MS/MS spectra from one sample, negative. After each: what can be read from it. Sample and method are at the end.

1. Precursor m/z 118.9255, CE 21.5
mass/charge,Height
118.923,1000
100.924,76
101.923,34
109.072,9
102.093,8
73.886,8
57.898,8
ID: Likely inorganic or metal-containing ion. The spectrum may be mixed. Elutes at 1363 s.

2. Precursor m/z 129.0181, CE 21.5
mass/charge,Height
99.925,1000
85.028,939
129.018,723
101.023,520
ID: Likely inorganic or metal-containing ion. This scan alone may not settle the call. The spectrum may be mixed. Elutes at 1349 s.

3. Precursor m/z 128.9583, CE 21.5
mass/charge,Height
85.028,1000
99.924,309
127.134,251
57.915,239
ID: Likely inorganic or metal-containing ion. This scan alone may not settle the call. The spectrum may be mixed. Elutes at 1359 s.

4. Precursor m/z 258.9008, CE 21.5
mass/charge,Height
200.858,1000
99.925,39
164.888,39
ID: Likely inorganic or metal-containing ion. This scan alone may not settle the call. Elutes at 1363 s.

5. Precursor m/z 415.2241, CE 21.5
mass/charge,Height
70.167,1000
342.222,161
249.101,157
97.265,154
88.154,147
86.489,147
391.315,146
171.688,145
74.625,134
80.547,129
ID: Tentative composition C23H31N2O5-. Some main peaks are unassigned, so the spectrum may be mixed. Elutes at 1361 s.

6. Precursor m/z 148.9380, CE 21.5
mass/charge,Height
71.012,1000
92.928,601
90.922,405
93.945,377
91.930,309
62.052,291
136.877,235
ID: Likely inorganic or metal-containing ion. The spectrum may be mixed. Elutes at 1359 s.

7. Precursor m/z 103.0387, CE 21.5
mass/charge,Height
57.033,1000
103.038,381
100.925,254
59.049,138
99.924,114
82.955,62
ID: Neutral losses: CO2 to 59.049, CH2O2 to 57.033. No formula scored well. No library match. Elutes at 1350 s.

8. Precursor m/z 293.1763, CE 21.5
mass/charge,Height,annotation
236.105,1000,C13H16O4-•
221.154,617,C14H21O2- (loss of C3H4O2)
293.177,422,precursor
68.992,334,
68.996,310,
71.012,77,
260.877,75,
236.129,53,
220.147,50,
112.984,29,
ID: Tentative composition C17H25O4-. The call may need more than this one scan. Elutes at 1356 s.

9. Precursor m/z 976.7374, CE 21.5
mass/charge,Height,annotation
976.739,1000,precursor
279.233,479,C18H31O2-
255.233,130,C16H31O2-
714.512,22,
422.330,16,
579.573,16,
306.887,15,
127.097,15,
327.013,14,
391.228,14,
ID: C57H103NO9P-; most likely C57H104NO9P as [M-H]-. No structure assigned. Likely class: Glycerophospholipids. Elutes at 1355 s.
Candidates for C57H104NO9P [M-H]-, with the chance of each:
  CCCCCC=CCC=CCCCCCCCC(=O)NCCOP(=O)(O)OCC(COC(=O)CCCCCCCCCCCCCCC)OC(=O)CCCCCCCC=CCC=CCCCCC (0.30)
  CCCCCC=CCC=CCCCCCCCC(=O)NCCOP(=O)(O)OCC(COC(=O)CCCCCCCC=CCC=CCCCCC)OC(=O)CCCCCCCCCCCCCCC (0.14)
  CCCCCC=CCC=CCCCCCCCC(=O)OCC(COP(=O)(O)OCCNC(=O)CCCCCCCCCCCCCCC)OC(=O)CCCCCCCC=CCC=CCCCCC (0.06)
  not listed (0.50)

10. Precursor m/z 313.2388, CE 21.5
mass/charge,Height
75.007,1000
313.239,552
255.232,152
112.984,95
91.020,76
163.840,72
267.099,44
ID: C18H33O4-; most likely C18H34O4 as [M-H]-. No structure assigned. Some main peaks are unassigned, so the spectrum may be mixed. Elutes at 1353 s.

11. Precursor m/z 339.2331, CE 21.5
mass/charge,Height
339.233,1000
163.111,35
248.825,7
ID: [M-H]- of C23H32O2, probably 2,2`-Methylenebis(6-tert-butyl-p-cresol), Cc1cc(Cc2cc(C)cc(C(C)(C)C)c2O)c(O)c(C(C)(C)C)c1. Elutes at 1353 s.

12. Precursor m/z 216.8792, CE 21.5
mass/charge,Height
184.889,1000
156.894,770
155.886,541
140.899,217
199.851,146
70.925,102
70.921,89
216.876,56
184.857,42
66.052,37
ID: Likely inorganic or metal-containing ion. Elutes at 1364 s.

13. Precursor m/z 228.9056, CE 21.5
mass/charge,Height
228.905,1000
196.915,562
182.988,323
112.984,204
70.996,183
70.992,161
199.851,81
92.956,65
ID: Likely inorganic or metal-containing ion. The spectrum may be mixed. Elutes at 1354 s.

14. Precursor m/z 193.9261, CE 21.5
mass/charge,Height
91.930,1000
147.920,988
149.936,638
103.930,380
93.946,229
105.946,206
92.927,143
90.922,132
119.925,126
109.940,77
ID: Likely inorganic or metal-containing ion. Elutes at 1348 s.

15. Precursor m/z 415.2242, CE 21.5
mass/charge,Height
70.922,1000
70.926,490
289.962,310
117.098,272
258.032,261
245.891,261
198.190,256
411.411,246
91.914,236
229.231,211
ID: Tentative composition C23H31N2O5-. This scan alone may not settle the call. Some main peaks are unassigned, so the spectrum may be mixed. Elutes at 1349 s.

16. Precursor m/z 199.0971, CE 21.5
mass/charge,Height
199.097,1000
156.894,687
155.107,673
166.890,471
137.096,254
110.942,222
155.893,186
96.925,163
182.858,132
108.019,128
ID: Neutral losses: CO2 to 155.107. No formula scored well. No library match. The spectrum may be mixed. Elutes at 1354 s.

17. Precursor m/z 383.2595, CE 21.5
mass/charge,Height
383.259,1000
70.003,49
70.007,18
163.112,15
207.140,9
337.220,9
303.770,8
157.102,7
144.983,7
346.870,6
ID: The ion is C25H35O3-. This scan alone may not settle the call. Elutes at 1351 s.

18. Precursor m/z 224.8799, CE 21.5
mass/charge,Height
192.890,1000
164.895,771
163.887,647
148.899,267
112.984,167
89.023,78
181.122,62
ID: Likely inorganic or metal-containing ion. Elutes at 1363 s.

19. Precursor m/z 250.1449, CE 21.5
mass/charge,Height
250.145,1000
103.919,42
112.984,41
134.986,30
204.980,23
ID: Likely inorganic or metal-containing ion. Elutes at 1351 s.

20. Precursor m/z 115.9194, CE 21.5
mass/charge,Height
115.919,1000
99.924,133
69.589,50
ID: Likely inorganic or metal-containing ion. This scan alone may not settle the call. Elutes at 1353 s.

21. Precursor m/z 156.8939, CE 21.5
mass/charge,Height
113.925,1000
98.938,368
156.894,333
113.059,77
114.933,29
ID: Likely inorganic or metal-containing ion. The spectrum may be mixed. Elutes at 1365 s.

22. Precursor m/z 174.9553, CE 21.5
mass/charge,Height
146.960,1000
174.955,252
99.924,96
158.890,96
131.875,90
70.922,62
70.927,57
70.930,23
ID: Likely inorganic or metal-containing ion. This scan alone may not settle the call. Elutes at 1349 s.

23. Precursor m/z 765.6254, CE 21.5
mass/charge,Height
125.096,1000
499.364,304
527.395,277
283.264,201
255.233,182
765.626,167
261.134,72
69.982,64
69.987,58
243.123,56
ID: The ion is C46H85O8-. Elutes at 1365 s.

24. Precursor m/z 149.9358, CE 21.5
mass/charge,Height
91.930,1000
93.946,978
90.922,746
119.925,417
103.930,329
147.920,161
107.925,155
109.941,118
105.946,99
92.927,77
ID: Likely inorganic or metal-containing ion. Elutes at 1348 s.

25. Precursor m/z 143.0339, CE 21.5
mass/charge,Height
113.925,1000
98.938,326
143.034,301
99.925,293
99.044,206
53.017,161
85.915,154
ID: Likely inorganic or metal-containing ion. The spectrum may be mixed. Elutes at 1354 s.

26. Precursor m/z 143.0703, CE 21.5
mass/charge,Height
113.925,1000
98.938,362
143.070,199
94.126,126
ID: Likely inorganic or metal-containing ion. This scan alone may not settle the call. The spectrum may be mixed. Elutes at 1348 s.

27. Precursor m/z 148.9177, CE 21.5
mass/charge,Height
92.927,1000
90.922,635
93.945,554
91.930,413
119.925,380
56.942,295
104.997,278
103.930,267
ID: Likely inorganic or metal-containing ion. Elutes at 1365 s.

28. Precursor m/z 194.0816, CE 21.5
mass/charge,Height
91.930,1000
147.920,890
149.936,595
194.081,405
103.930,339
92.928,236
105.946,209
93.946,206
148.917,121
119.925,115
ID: Likely inorganic or metal-containing ion. The spectrum may be mixed. Elutes at 1363 s.

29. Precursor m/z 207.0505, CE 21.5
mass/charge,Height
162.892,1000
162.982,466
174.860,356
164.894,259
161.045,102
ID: Likely inorganic or metal-containing ion. The spectrum may be mixed. Elutes at 1360 s.

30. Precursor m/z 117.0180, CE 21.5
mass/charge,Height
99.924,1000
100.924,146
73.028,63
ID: Likely inorganic or metal-containing ion. The spectrum may be mixed. Elutes at 1362 s.

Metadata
Organism or sample type: Solanum lycopersicum
Mass spectrometer: Thermo Q Exactive Plus Orbitrap
Preparation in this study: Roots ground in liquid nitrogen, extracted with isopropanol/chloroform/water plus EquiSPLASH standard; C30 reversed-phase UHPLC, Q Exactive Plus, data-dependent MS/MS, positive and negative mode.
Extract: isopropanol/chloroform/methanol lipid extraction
Material: roots
Strain: Moneymaker
Treatment: hypoxia (48 h waterlogging)
Method: C30 reversed phase, negative mode
Data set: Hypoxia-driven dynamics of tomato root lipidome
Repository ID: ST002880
